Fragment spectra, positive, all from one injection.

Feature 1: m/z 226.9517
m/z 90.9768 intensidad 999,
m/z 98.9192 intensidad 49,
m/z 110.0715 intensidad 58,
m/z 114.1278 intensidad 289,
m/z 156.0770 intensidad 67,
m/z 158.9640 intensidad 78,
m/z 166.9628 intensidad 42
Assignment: Probably not a sample metabolite as such: salt cluster ion, C3H3O6Na4+. (p = 0.97). RT = 0.2 min

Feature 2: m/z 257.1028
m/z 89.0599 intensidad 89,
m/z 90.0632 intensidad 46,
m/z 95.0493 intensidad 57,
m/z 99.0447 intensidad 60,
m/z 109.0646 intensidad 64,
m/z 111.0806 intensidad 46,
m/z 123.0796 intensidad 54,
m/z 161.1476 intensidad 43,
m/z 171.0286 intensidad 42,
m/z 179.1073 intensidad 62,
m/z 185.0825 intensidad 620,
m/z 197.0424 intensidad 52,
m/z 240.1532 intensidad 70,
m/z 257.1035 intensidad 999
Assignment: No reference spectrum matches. Tentative formulas, best first: C13H13N4O2+, score 0.17. Small ions: 111.0806 C7H11O+, 109.0646 C7H9O+, 95.0493 C6H7O+, 89.0599 C4H9O2+. RT = 0.7 min

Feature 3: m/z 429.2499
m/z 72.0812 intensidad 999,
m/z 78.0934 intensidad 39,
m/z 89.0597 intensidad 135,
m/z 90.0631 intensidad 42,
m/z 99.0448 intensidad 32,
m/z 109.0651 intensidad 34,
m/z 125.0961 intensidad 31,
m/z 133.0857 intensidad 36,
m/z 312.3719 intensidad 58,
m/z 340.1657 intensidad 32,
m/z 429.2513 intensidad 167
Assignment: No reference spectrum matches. Tentative formulas, best first: C23H33N4O4+, score 0.65. Top candidate: [M+H]+ of C23H32N4O4. Small ions: 89.0597 C4H9O2+, 72.0812 C4H10N+. RT = 3.2 min

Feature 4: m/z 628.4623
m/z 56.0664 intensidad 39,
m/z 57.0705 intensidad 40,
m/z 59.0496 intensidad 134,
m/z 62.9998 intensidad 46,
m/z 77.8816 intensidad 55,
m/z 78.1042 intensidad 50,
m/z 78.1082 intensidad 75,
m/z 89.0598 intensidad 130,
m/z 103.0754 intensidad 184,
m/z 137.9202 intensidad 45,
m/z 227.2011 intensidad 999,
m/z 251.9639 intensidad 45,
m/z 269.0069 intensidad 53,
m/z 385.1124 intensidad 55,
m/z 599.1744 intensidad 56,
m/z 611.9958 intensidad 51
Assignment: Ion formula probably C31H66NO11+. This scan alone may not settle the call. (p = 0.58). RT = 6.0 min.
Fragment ions: 227.2011 C14H27O2+; 103.0754 C5H11O2+; 89.0598 C4H9O2+; 59.0496 C3H7O+; 57.0705 C4H9+

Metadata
Organism or sample type: Homo sapiens
Acquired on: Q Exactive
This injection: material: skin swab
Dataset: Pharm vs Control Skin study
Keywords: Skin, Metabolomics, Drugs
Repository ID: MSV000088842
